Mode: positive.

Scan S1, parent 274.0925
121.028	100	C7H5O2+
274.092	59	C11H16NO7+ precursor
167.034	47	C8H7O4+
84.960	37
197.045	34	C9H9O5+ (loss of C2H7NO2)
60.045	29	C2H6NO+
81.070	22	C6H9+
95.086	21	C7H11+
150.055	20	C8H8NO2+
179.034	19	C9H7O4+ (loss of C2H9NO3)
120.044	17	C7H6NO+
214.070	16
67.055	16	C5H7+
95.049	16	C6H7O+
79.055	16	C6H7+
107.086	15	C8H11+
56.965	15
151.038	15	C8H7O3+
110.060	14	C6H8NO+
96.045	14	C5H6NO+
91.055	13	C7H7+
57.070	13	C4H9+
Call: [M+H-H2O]+ of C11H17NO8; a weak lead is 5-N-Acetyl-2-deoxy-2,3-didehydro-neuraminic acid, CC(=O)NC1C(O)C=C(C(=O)O)OC1C(O)C(O)CO or something close to it. Estimated probability 0.51. It comes off at 0.3 min.
Possible structures for C11H17NO8 [M+H-H2O]+ (probability): 28% 5-N-Acetyl-2-deoxy-2,3-didehydro-neuraminic acid, CC(=O)NC1C(O)C=C(C(=O)O)OC1C(O)C(O)CO | 6% CC(=O)NC1C2CC(O)(OC1C(O)C(O)CO)C(=O)O2 | 66% none of these

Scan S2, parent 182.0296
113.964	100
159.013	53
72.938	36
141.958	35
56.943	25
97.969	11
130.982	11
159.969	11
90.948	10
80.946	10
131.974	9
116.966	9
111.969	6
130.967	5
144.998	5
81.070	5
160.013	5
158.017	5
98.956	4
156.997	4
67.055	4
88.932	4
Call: Likely inorganic or metal-containing ion. Estimated probability 0.80. It comes off at 0.3 min.

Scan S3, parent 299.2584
136.062	100
57.071	84	C4H9+
81.070	79	C6H9+
69.070	70	C5H9+
95.086	66	C7H11+
83.086	63	C6H11+
71.086	58	C5H11+
67.055	53	C5H7+
55.055	50	C4H7+
109.101	37	C8H13+
97.102	32	C7H13+
85.102	27	C6H13+
79.055	25	C6H7+
93.070	25	C7H9+
121.101	24
135.117	20	C10H15+
60.045	20
97.065	19	C6H9O+
107.086	19	C8H11+
103.075	19	C5H11O2+
62.061	15
248.245	15
Call: Ion formula C18H35O3+; adduct and structure open. Estimated probability 1.00. It comes off at 0.3 min.

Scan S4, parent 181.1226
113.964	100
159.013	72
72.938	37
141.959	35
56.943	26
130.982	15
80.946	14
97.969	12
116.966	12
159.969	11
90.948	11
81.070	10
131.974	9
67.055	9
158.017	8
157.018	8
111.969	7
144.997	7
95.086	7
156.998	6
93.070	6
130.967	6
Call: Ion formula probably C11H17O2+. The call may need more than this one scan. Some main peaks are unassigned, so the spectrum may be mixed. It comes off at 0.4 min.

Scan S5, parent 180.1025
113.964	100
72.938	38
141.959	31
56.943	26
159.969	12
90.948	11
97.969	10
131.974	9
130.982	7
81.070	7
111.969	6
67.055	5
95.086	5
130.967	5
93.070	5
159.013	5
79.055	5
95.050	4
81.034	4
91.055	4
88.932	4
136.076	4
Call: Ion formula probably C10H14NO2+. May be an in-source fragment. Some main peaks are unassigned, so the spectrum may be mixed. It comes off at 0.5 min.

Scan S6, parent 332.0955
57.071	100	C4H9+
313.273	71
71.086	70	C5H11+
95.086	70	C7H11+
81.070	65	C6H9+
67.055	43	C5H7+
85.102	37	C6H13+
83.086	35	C6H11+
109.101	32	C8H13+
239.237	29
69.070	27	C5H9+
332.094	25	C11H19NNaO9+ precursor
55.055	24	C4H7+
93.070	24	C7H9+
330.248	22
314.084	21
91.054	19	C7H7+
121.101	19
79.055	19	C6H7+
123.117	18	C9H15+
107.086	17	C8H11+
97.101	15	C7H13+
Call: Tentatively N-acetylneuraminate, CC(=O)NC1C(O)CC(O)(C(=O)O)OC1C(O)C(O)CO (C11H19NO9, [M+Na]+). This ion alone may not settle the call. Estimated probability 0.61. It comes off at 0.7 min.

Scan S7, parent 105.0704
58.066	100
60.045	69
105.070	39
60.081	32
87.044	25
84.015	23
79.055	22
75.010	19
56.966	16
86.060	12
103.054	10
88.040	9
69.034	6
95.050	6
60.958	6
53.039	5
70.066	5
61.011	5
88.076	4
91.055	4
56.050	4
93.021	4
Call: Ion formula probably C8H9+. May be an in-source fragment. Some main peaks are unassigned, so the spectrum may be mixed. It comes off at 0.8 min.

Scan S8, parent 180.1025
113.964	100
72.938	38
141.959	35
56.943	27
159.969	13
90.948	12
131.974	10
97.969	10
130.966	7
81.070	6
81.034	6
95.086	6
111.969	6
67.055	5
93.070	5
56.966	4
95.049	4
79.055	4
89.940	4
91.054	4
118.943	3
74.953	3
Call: By mass alone: 95.086 C7H11+, 81.070 C6H9+, 81.034 C5H5O+, 67.055 C5H7+. Formula: undetermined. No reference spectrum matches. It comes off at 1.4 min.

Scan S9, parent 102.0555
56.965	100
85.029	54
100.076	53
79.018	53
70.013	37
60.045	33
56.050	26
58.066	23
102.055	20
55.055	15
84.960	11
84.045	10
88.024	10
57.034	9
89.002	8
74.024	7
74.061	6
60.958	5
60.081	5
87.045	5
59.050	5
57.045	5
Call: Ion formula probably C4H8NO2+. Some main peaks are unassigned, so the spectrum may be mixed. It comes off at 1.4 min.

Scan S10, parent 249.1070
136.048	100	C4H7N3NaO+
81.070	65
67.055	61
95.086	55
93.070	37
121.101	33
79.055	31
247.243	31
135.117	30
109.101	28
107.086	25
69.070	24
91.055	20
105.070	19
55.055	18	C4H7+
149.132	15
84.960	13
83.086	13
119.086	13
97.101	11
123.117	9
57.071	6	C4H9+
Call: Tentatively Creatinine, CN1CC(=O)NC1=N (C4H7N3O, [2M+Na]+). This ion alone may not settle the call. Estimated probability 0.68. It comes off at 1.6 min.

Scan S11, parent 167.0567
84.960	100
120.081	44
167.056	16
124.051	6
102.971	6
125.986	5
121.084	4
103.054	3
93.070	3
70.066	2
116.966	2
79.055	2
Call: Ion formula probably C6H7N4O2+. The call may need more than this one scan. Some main peaks are unassigned, so the spectrum may be mixed. It comes off at 1.6 min.

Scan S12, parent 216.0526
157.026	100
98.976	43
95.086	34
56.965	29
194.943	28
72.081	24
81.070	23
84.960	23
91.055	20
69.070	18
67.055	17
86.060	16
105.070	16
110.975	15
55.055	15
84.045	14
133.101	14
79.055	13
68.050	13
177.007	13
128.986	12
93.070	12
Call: By mass alone: 86.060 C4H8NO+, 84.045 C4H6NO+, 81.070 C6H9+, 79.055 C6H7+, 72.081 C4H10N+, 69.070 C5H9+, 68.050 C4H6N+, 67.055 C5H7+. Formula: undetermined. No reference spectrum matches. It comes off at 2.0 min.

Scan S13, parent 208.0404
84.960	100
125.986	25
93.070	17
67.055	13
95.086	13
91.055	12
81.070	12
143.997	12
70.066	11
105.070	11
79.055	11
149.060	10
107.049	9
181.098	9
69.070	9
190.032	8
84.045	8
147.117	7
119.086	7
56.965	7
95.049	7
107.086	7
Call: By mass alone: 84.045 C4H6NO+, 70.066 C4H8N+. Formula: undetermined. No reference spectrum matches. It comes off at 2.3 min.

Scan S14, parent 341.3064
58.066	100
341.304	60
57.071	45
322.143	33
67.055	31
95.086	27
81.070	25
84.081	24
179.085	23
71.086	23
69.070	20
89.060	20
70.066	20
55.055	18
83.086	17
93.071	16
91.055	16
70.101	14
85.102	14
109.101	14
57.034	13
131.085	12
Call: By mass alone: 131.085 C10H11+, 109.101 C8H13+, 95.086 C7H11+, 93.071 C7H9+, 91.055 C7H7+, 89.060 C4H9O2+, 85.102 C6H13+, 84.081 C5H10N+, 83.086 C6H11+, 81.070 C6H9+, 71.086 C5H11+, 70.066 C4H8N+, 69.070 C5H9+, 67.055 C5H7+, 58.066 C3H8N+, 57.071 C4H9+, 57.034 C3H5O+, 55.055 C4H7+. Formula: undetermined. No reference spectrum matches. It comes off at 2.4 min.

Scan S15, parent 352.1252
274.091	100
121.028	58	C7H5O2+
72.081	43	C4H10N+
84.081	42	C5H10N+
167.034	34	C8H7O4+
60.045	30	C2H6NO+
70.066	30	C4H8N+
334.113	29	C13H20NO9+ (loss of H2O)
67.055	28	C5H7+
179.034	27	C9H7O4+
81.070	26	C6H9+
151.039	24	C8H7O3+
197.044	24
95.086	22	C7H11+
129.102	22
103.039	19	C4H7O3+
84.045	19	C4H6NO+
214.071	17	C9H12NO5+
232.081	11
275.094	11
79.055	11	C6H7+
55.055	10	C4H7+
Call: Ion formula probably C13H22NO10+. A better scan would help confirm this. Estimated probability 0.67. It comes off at 2.5 min.

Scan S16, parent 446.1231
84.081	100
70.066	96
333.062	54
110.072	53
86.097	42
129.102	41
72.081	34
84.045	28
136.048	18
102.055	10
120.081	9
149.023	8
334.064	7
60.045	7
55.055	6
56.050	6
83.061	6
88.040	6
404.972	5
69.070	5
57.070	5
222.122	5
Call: Formula candidates: C17H24N3O9S+ (score 0.78, explains 89%). The first would be C17H23N3O9S as [M+H]+. Under C17H24N3O9S+: assigned ions: 333.062 C16H13O8+, 129.102 C6H13N2O+, 120.081 C8H10N+, 110.072 C5H8N3+, 102.055 C4H8NO2+, 88.040 C3H6NO2+, 86.097 C5H12N+, 84.081 C5H10N+, 84.045 C4H6NO+, 83.061 C4H7N2+, 72.081 C4H10N+, 70.066 C4H8N+, 69.070 C5H9+, 60.045 C2H6NO+, 57.070 C4H9+, 56.050 C3H6N+, 55.055 C4H7+. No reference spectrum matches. It comes off at 2.5 min.

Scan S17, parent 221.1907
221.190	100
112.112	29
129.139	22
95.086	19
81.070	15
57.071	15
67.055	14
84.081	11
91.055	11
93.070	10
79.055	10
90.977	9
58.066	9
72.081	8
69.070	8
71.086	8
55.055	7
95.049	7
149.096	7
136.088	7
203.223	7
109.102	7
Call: By mass alone: 149.096 C10H13O+, 109.102 C8H13+, 95.086 C7H11+, 95.049 C6H7O+, 93.070 C7H9+, 91.055 C7H7+, 81.070 C6H9+, 79.055 C6H7+, 71.086 C5H11+, 69.070 C5H9+, 67.055 C5H7+, 57.071 C4H9+, 55.055 C4H7+. Formula: undetermined. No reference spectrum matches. It comes off at 2.5 min.

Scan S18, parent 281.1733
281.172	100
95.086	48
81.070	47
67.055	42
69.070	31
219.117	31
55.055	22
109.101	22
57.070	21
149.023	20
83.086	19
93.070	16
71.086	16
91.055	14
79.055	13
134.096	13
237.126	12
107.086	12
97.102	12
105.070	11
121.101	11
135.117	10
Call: By mass alone: 135.117 C10H15+, 134.096 C9H12N+, 109.101 C8H13+, 107.086 C8H11+, 105.070 C8H9+, 97.102 C7H13+, 95.086 C7H11+, 93.070 C7H9+, 91.055 C7H7+, 83.086 C6H11+, 81.070 C6H9+, 79.055 C6H7+, 71.086 C5H11+, 69.070 C5H9+, 67.055 C5H7+, 57.070 C4H9+, 55.055 C4H7+. Formula: undetermined. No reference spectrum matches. It comes off at 2.5 min.

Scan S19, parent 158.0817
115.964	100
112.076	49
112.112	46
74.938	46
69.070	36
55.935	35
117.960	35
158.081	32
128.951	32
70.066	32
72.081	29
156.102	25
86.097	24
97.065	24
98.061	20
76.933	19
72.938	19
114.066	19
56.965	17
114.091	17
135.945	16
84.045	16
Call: Ion C7H12NO3+, likely [M+H]+ of C7H11NO3; structure open. It comes off at 2.6 min.

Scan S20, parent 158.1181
115.964	100
112.076	62	C6H10NO+ (loss of C2H6O)
112.112	55	C7H14N+ (loss of CH2O2)
74.938	51
70.066	44	C4H8N+ (loss of C4H8O2)
69.070	41	C5H9+ (loss of C3H7NO2)
55.935	37
72.081	35	C4H10N+ (loss of C4H6O2)
158.117	35	C8H16NO2+ precursor
117.960	35
128.951	33
86.097	31	C5H12N+ (loss of C3H4O2)
97.065	27	C6H9O+ (loss of C2H7NO)
114.092	23	C6H12NO+ (loss of C2H4O)
76.934	22
72.938	20
56.965	20
84.045	18	C4H6NO+ (loss of C4H10O)
98.060	18	C5H8NO+ (loss of C3H8O)
118.065	18
55.055	18	C4H7+
156.102	17
Call: Ion C8H16NO2+, likely [M+H]+ of C8H15NO2; structure open. Likely class: Carboxylic acids and derivatives. Estimated probability 0.90. It comes off at 2.6 min.

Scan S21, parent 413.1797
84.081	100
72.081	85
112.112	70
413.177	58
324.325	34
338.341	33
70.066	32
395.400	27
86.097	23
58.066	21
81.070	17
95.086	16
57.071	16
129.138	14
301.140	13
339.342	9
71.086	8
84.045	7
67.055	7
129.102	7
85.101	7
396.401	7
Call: By mass alone: 129.138 C7H17N2+, 129.102 C6H13N2O+, 112.112 C7H14N+, 95.086 C7H11+, 86.097 C5H12N+, 85.101 C6H13+, 84.081 C5H10N+, 84.045 C4H6NO+, 81.070 C6H9+, 72.081 C4H10N+, 71.086 C5H11+, 70.066 C4H8N+, 67.055 C5H7+, 58.066 C3H8N+, 57.071 C4H9+. Formula: undetermined. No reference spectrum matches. It comes off at 2.6 min.

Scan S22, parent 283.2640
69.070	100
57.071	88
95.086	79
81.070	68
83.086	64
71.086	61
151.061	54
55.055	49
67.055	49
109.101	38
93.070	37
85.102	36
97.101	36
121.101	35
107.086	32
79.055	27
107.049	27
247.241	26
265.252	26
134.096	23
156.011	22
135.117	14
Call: By mass alone: 109.101 C8H13+, 97.101 C7H13+, 95.086 C7H11+, 85.102 C6H13+, 83.086 C6H11+, 81.070 C6H9+, 79.055 C6H7+, 71.086 C5H11+, 69.070 C5H9+, 67.055 C5H7+. Formula: undetermined. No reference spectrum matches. It comes off at 2.6 min.

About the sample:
Acquired on: Q Exactive Plus
Study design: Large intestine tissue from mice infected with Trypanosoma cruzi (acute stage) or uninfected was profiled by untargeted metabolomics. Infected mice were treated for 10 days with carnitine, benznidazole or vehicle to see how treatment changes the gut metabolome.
Run type: blank
Method: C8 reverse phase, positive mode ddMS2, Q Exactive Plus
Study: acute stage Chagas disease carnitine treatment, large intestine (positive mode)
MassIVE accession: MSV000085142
